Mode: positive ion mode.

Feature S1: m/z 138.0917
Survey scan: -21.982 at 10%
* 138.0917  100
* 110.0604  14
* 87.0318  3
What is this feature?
C8H12NO+; most likely C8H11NO as [M+H]+. No structure assigned. This scan alone may not settle the call. Estimated probability 0.90. tR 131 s. Collision energy 30.
Chance of each structure: p-phenetidine, CCOc1ccc(N)cc1 as [M+H]+, p=13%; o-phenetidine, CCOc1ccccc1N as [M+H]+, p=6%; 3-ethoxy-1-methylpyridin-1-ium, CCOc1ccc[n+](C)c1 as [M]+, p=3%; something else, p=78%
Peak assignments: 110.0604 = C6H8NO+ (loss of C2H4); 138.0917 = precursor

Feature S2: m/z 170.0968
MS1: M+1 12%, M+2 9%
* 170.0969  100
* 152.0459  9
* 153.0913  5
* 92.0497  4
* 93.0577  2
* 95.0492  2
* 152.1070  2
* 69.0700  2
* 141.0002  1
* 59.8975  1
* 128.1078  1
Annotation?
The ion is C12H12N+. This scan alone may not settle the call. tR 133 s. Collision energy 30.

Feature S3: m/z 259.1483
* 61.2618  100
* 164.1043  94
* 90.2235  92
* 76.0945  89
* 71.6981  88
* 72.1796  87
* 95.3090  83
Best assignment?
Tentative composition C12H23N2O2S+. This scan alone may not settle the call. Much of the strong signal is not assigned to this ion. tR 133 s. Collision energy 30.

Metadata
Instrument: Thermo Q Exactive Plus Orbitrap
Run type: pooled QC
Method: HILIC, positive mode
Run details: material: Jejunum
Dataset: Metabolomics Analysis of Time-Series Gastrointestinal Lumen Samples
